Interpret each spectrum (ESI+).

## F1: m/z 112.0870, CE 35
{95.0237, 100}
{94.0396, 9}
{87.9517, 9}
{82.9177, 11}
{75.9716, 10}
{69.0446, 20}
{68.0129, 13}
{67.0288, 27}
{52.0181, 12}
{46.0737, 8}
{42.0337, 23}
Likely formula C5H9N3 ([M+H]+, ion C5H10N3+). Eluted at 4.5 min.

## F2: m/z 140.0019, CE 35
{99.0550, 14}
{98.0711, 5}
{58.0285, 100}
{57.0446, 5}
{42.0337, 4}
Fragments with one fitting formula: 58.0285 C2H4NO+. Eluted at 15.9 min.

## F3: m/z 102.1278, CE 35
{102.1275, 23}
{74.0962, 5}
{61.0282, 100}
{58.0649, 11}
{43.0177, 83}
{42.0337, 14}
The ion is C6H16N+. Some main peaks are unassigned, so the spectrum may be mixed. Eluted at 14.1 min.

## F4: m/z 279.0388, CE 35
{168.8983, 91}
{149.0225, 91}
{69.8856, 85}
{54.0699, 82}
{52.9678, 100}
Likely inorganic or metal-containing ion. Eluted at 9.2 min.

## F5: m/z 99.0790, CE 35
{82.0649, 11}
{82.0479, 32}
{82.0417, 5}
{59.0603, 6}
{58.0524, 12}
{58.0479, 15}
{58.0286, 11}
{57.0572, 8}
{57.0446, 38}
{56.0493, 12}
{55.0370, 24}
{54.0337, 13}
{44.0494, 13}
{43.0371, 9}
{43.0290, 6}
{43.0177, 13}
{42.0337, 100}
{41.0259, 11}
Fragments with one fitting formula: 59.0603 C2H7N2+, 57.0446 C2H5N2+, 56.0493 C3H6N+, 54.0337 C3H4N+, 44.0494 C2H6N+, 43.0177 C2H3O+, 42.0337 C2H4N+. The spectrum may be mixed. Eluted at 15.1 min.

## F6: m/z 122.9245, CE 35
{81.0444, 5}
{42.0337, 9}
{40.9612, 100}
Likely inorganic or metal-containing ion. Eluted at 9.9 min.

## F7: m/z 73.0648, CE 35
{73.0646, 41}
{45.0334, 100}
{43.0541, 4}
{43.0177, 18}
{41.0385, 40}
The ion is C4H9O+. May be an in-source fragment. Eluted at 1.2 min.
Annotated peaks: 41.0385 = C3H5+ (loss of CH4O); 43.0177 = C2H3O+ (loss of C2H6); 45.0334 = C2H5O+ (loss of C2H4); 73.0646 = C4H9O+ (precursor)

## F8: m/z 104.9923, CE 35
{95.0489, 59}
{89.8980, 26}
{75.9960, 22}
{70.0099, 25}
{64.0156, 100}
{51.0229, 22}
Unknown. Eluted at 12.9 min.

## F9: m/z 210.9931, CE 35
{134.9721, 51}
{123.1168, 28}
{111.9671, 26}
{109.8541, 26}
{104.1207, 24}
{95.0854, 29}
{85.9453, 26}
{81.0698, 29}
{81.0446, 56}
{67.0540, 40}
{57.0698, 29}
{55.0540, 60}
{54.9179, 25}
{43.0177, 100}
Not annotated. Eluted at 7.0 min.

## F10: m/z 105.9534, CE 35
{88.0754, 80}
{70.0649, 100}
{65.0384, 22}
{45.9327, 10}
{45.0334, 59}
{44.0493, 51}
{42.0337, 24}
Unassigned. The spectrum may be mixed. Eluted at 6.8 min.

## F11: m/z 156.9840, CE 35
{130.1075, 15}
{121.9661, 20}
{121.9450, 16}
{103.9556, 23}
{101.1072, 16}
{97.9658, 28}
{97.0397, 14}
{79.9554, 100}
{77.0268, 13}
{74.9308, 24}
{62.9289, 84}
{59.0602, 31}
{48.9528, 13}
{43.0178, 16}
Likely inorganic or metal-containing ion. Eluted at 9.1 min.

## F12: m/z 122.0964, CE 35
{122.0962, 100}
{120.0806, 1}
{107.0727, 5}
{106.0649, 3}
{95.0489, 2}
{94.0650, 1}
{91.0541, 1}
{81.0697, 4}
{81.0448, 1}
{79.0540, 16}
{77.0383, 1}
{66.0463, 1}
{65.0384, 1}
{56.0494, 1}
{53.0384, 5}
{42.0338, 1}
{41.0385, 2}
Tentatively 2,4,6-Trimethylpyridine, Cc1cc(C)nc(C)c1 (C8H11N, [M+H]+). Likely class: Pyridines and derivatives. Eluted at 6.6 min.
Annotated peaks: 41.0385 = C3H5+ (loss of C5H7N); 53.0384 = C4H5+ (loss of C4H7N); 56.0494 = C3H6N+ (loss of C5H6); 65.0384 = C5H5+ (loss of C3H7N); 77.0383 = C6H5+ (loss of C2H7N); 79.0540 = C6H7+ (loss of C2H5N); 81.0697 = C6H9+ (loss of C2H3N); 94.0650 = C6H8N+ (loss of C2H4); 106.0649 = C7H8N+ (loss of CH4); 107.0727 = C7H9N+•; 122.0962 = C8H12N+ (precursor)
Ranked candidates for C8H11N [M+H]+: 2,4,6-Trimethylpyridine, Cc1cc(C)nc(C)c1 (0.51); 2,3,6-trimethylpyridine, Cc1ccc(C)c(C)n1 (0.06); other (0.43)

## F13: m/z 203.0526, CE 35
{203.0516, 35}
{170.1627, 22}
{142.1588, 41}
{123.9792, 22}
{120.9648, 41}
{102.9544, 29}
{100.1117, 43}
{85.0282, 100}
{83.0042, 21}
No confident match or formula. Eluted at 10.3 min.

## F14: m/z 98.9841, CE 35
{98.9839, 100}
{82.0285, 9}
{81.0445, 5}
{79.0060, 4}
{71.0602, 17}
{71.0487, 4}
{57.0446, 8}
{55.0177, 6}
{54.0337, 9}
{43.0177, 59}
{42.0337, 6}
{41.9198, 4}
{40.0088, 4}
No confident match or formula. Eluted at 1.1 min.

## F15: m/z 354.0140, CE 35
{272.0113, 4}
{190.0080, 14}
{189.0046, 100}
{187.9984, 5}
Unknown. Eluted at 10.7 min.

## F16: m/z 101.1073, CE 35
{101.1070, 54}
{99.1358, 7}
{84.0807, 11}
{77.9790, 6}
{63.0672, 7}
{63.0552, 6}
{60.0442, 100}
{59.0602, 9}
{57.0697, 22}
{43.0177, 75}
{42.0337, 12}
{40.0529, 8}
Tentative composition C5H13N2+. The call may need more than this one scan. Some main peaks are unassigned, so the spectrum may be mixed. Eluted at 7.0 min.

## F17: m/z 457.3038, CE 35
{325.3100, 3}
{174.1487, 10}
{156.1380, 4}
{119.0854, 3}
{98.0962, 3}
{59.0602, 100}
Fragments with one fitting formula: 174.1487 C9H20NO2+, 59.0602 C2H7N2+. Tentative formulas, best first: C20H46N2O7P+ (92% of fragment height). Eluted at 1.0 min.

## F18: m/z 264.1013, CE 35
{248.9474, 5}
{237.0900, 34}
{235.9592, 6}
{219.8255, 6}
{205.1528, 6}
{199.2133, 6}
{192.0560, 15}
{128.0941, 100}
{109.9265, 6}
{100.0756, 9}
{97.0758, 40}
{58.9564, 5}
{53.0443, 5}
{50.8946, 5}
Losses from the precursor: HCN to 237.0900. Fragments with one fitting formula: 100.0756 C5H10NO+, 97.0758 C5H9N2+. Tentative formulas, best first: C9H18N3O4S+ (58% of fragment height). Eluted at 7.5 min.

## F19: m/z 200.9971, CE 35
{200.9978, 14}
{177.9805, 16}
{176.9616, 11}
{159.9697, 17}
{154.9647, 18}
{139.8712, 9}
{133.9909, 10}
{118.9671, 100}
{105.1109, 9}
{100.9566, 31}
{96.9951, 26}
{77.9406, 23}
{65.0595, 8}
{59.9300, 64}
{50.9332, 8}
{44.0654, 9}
Likely inorganic or metal-containing ion. Eluted at 12.5 min.

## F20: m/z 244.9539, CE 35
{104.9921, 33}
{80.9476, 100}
Likely inorganic or metal-containing ion. Eluted at 10.5 min.

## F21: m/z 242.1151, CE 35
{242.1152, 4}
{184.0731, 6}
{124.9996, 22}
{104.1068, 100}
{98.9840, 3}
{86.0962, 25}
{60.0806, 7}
Likely formula C8H20NO5P ([M+H]+, ion C8H21NO5P+). Eluted at 11.1 min.
Annotated peaks: 60.0806 = C3H10N+; 86.0962 = C5H12N+; 104.1068 = C5H14NO+; 124.9996 = C2H6O4P+; 184.0731 = C5H15NO4P+ (loss of C3H6O); 242.1152 = C8H21NO5P+ (precursor)
Ranked candidates: C[N+](C)(C)CCOP(=O)(O)OCCCO as [M+H]+ (0.17); CC(O)COP(=O)([O-])OCC[N+](C)(C)C as [M+H]+ (in silico) (0.10); CC(CO)OP(=O)([O-])OCC[N+](C)(C)C as [M+H]+ (in silico) (0.05); other (0.68)

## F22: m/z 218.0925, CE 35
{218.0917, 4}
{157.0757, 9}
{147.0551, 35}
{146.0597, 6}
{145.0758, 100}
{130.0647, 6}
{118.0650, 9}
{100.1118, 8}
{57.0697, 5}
Likely formula C11H11N3O2 ([M+H]+, ion C11H12N3O2+). Eluted at 2.6 min.
Annotated peaks: 118.0650 = C8H8N+; 130.0647 = C9H8N+ (loss of C2H4N2O2); 145.0758 = C9H9N2+ (loss of C2H3NO2); 146.0597 = C9H8NO+ (loss of C2H4N2O); 147.0551 = C8H7N2O+ (loss of C3H5NO); 157.0757 = C10H9N2+ (loss of CH3NO2); 218.0917 = C11H12N3O2+ (precursor)

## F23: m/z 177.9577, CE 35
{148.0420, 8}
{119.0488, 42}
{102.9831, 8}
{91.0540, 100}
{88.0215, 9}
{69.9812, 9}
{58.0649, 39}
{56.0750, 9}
No annotation. Eluted at 14.4 min.

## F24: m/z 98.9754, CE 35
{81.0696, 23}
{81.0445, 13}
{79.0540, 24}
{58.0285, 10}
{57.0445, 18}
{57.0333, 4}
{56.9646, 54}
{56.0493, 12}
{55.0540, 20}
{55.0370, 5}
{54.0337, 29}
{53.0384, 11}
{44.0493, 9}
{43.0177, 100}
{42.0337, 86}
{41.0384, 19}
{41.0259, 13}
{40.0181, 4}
Losses from the precursor: C2H2O to 56.9646. Eluted at 15.9 min.

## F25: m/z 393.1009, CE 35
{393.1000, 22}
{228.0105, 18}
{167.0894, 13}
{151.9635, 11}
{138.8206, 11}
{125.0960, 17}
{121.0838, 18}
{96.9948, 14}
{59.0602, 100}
Fragments with one fitting formula: 125.0960 C8H13O+, 59.0602 C2H7N2+. Eluted at 9.6 min.

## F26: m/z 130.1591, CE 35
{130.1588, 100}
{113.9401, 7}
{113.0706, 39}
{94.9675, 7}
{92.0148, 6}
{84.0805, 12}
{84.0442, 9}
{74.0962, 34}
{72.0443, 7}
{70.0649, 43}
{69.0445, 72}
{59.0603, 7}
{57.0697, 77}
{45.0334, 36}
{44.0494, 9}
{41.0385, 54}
The ion is C8H20N+. May be an in-source fragment. Eluted at 10.3 min.

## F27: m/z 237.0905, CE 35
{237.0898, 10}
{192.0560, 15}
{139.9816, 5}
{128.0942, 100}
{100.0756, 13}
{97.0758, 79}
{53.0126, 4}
Tentative formulas, best first: C8H17N2O4S+ (86% of fragment height). If right, neutral C8H16N2O4S, [M+H]+. If C8H17N2O4S+: fragments: 100.0756 C5H10NO+, 97.0758 C5H9N2+, 53.0126 C2HN2+. Eluted at 8.4 min.

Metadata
Source: Homo sapiens
MS platform: Thermo Orbitrap Fusion Lumos Tribrid
Material: CAR-T cells
Treatment: untreated control
Health: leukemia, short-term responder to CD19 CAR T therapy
Method: HILIC positive mode
This injection: outcome: Short term responders
Project: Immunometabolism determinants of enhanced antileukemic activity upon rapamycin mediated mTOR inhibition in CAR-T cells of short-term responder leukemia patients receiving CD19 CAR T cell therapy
